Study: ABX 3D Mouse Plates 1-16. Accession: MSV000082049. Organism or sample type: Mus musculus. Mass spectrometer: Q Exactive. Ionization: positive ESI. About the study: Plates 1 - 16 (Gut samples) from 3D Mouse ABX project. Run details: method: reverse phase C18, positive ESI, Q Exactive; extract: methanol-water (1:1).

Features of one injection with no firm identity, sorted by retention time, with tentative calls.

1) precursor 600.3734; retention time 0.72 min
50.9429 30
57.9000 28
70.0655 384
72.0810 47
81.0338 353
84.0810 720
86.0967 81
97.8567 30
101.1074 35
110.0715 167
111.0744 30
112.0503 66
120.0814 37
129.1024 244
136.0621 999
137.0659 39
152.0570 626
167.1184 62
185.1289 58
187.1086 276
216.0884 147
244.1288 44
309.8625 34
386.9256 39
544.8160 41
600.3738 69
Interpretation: Best ion formula, uncertain: C27H50N7O8+. The call may need more than this one scan. Estimated probability 0.55.

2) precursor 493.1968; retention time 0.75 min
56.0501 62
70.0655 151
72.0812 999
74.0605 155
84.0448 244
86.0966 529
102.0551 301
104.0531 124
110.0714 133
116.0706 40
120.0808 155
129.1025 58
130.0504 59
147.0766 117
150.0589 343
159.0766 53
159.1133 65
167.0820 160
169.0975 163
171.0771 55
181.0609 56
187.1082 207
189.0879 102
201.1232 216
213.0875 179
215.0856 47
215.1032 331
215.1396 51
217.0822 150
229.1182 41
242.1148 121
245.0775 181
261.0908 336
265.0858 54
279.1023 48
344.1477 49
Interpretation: Ranked ion formulas (unconfirmed): C19H33N4O9S+ (100% of fragment height). By mass alone: 169.0975 C8H13N2O2+, 167.0820 C8H11N2O2+, 120.0808 C8H10N+, 102.0551 C4H8NO2+, 86.0966 C5H12N+, 84.0448 C4H6NO+, 74.0605 C3H8NO+, 72.0812 C4H10N+. Possible markers: 120.0808 (phenylalanine immonium), 86.0966 (leucine or isoleucine immonium), 84.0448 (glutamate or glutamine fragment).

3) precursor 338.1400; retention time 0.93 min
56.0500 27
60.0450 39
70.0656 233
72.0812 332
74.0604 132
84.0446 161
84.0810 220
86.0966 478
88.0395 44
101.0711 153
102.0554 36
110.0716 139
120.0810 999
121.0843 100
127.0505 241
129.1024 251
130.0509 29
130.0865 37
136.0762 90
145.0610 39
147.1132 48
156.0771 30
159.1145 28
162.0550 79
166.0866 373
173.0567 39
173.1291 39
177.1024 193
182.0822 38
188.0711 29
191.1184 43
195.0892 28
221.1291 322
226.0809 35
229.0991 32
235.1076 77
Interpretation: By mass alone: 129.1024 C6H13N2O+, 127.0505 C5H7N2O2+, 120.0810 C8H10N+, 86.0966 C5H12N+, 84.0810 C5H10N+, 84.0446 C4H6NO+, 72.0812 C4H10N+, 70.0656 C4H8N+. Possible markers: 120.0810 (phenylalanine immonium), 86.0966 (leucine or isoleucine immonium), 84.0810 (lysine or pipecolate immonium).
